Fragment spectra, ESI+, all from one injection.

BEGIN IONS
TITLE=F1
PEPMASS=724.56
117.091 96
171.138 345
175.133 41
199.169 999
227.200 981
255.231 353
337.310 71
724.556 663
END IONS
Small ions: 117.091 C6H13O2+. No formula scored well. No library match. RT 542 s.

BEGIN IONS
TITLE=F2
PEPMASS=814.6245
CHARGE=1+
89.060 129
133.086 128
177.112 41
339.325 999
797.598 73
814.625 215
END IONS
Small ions: 89.060 C4H9O2+. No formula scored well. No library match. RT 548 s.

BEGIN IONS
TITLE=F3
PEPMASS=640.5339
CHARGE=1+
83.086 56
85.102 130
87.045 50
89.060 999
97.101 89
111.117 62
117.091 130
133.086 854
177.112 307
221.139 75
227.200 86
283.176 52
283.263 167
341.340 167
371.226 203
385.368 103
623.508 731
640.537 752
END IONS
Small ions: 117.091 C6H13O2+, 111.117 C8H15+, 97.101 C7H13+, 89.060 C4H9O2+, 85.102 C6H13+, 83.086 C6H11+. No formula scored well. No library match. RT 545 s.

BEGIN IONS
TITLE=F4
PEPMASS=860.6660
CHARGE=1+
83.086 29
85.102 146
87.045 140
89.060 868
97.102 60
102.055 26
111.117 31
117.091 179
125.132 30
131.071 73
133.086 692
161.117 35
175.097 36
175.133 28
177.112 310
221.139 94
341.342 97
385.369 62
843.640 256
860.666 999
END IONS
Small ions: 131.071 C6H11O3+, 117.091 C6H13O2+, 97.102 C7H13+, 89.060 C4H9O2+, 87.045 C4H7O2+, 85.102 C6H13+. No formula scored well. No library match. RT 544 s.

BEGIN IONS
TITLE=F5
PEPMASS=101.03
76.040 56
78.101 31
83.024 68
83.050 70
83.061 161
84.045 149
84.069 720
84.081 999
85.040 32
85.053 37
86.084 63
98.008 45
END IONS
No formula scored well. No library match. RT 543 s.

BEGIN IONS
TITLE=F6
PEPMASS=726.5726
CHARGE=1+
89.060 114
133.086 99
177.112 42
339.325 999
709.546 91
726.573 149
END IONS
Small ions: 89.060 C4H9O2+. No formula scored well. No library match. RT 549 s.

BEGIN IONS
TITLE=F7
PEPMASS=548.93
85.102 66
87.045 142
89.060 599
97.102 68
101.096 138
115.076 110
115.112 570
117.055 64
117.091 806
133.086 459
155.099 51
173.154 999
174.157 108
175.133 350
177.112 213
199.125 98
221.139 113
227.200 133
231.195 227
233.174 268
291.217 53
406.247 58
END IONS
Small ions: 117.091 C6H13O2+, 117.055 C5H9O3+, 115.112 C7H15O+, 115.076 C6H11O2+, 101.096 C6H13O+, 97.102 C7H13+, 89.060 C4H9O2+, 87.045 C4H7O2+, 85.102 C6H13+. No formula scored well. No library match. RT 538 s.

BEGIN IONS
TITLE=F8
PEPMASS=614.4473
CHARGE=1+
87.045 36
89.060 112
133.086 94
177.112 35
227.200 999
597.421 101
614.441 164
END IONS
Small ions: 89.060 C4H9O2+. No formula scored well. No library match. RT 544 s.

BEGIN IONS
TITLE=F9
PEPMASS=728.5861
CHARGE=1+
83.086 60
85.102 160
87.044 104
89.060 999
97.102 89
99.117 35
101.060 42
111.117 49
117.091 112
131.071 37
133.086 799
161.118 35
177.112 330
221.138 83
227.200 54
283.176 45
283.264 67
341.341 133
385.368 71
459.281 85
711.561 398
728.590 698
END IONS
Small ions: 117.091 C6H13O2+, 97.102 C7H13+, 89.060 C4H9O2+, 87.044 C4H7O2+, 85.102 C6H13+, 83.086 C6H11+. No formula scored well. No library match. RT 543 s.

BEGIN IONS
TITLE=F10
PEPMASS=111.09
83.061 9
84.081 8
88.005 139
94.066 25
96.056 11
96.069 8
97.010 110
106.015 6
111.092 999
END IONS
No formula scored well. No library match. RT 546 s.

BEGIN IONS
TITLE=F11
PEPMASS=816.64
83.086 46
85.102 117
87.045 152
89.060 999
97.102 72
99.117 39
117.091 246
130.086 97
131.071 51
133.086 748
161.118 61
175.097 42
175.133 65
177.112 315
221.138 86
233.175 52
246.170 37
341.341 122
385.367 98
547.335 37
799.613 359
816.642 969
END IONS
Small ions: 161.118 C8H17O3+, 131.071 C6H11O3+, 117.091 C6H13O2+, 97.102 C7H13+, 89.060 C4H9O2+, 87.045 C4H7O2+, 85.102 C6H13+. No formula scored well. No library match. RT 543 s.

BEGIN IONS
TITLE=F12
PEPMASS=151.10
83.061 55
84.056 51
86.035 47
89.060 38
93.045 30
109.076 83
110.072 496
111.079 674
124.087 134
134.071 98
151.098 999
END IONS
Small ions: 109.076 C6H9N2+, 83.061 C4H7N2+. No formula scored well. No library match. RT 546 s.

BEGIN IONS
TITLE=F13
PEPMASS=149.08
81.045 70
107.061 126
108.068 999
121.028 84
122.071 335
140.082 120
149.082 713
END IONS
Small ions: 81.045 C4H5N2+. No formula scored well. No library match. RT 542 s.

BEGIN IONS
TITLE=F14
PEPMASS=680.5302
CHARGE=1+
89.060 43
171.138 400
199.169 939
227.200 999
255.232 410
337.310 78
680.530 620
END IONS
No formula scored well. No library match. RT 545 s.

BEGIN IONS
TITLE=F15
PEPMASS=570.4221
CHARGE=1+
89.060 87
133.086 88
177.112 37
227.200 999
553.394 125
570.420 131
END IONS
Small ions: 89.060 C4H9O2+. No formula scored well. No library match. RT 547 s.

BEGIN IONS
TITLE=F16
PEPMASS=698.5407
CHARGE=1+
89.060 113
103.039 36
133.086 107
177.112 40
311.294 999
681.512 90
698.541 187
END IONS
Small ions: 89.060 C4H9O2+. No formula scored well. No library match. RT 541 s.

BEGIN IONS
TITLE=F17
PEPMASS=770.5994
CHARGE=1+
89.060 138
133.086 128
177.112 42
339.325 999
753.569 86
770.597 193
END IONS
Small ions: 89.060 C4H9O2+. No formula scored well. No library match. RT 550 s.

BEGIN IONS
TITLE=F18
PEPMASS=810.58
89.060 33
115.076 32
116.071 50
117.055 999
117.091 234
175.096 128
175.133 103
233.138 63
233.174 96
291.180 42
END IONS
Small ions: 117.091 C6H13O2+, 117.055 C5H9O3+. No formula scored well. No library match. RT 539 s.

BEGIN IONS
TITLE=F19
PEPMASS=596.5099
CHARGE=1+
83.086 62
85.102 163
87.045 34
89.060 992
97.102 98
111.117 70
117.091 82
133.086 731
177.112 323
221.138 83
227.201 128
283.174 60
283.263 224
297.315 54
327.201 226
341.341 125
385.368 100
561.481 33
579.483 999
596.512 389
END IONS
Small ions: 117.091 C6H13O2+, 111.117 C8H15+, 97.102 C7H13+, 89.060 C4H9O2+, 85.102 C6H13+, 83.086 C6H11+. No formula scored well. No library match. RT 547 s.

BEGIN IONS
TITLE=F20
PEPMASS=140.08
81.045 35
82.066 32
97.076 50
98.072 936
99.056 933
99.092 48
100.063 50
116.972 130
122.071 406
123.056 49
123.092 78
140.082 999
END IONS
Small ions: 122.071 C6H8N3+. No formula scored well. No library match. RT 543 s.

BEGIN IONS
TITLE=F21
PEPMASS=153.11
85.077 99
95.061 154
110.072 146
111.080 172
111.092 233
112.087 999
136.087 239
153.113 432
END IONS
Small ions: 85.077 C4H9N2+. No formula scored well. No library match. RT 553 s.

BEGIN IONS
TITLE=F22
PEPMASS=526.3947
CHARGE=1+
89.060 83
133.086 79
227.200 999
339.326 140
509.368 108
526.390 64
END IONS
Small ions: 89.060 C4H9O2+. No formula scored well. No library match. RT 545 s.

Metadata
Organism: Homo sapiens
Instrument: Q Exactive
Method: Q Exactive
Material: feces
Data set: AMG SeedGrant
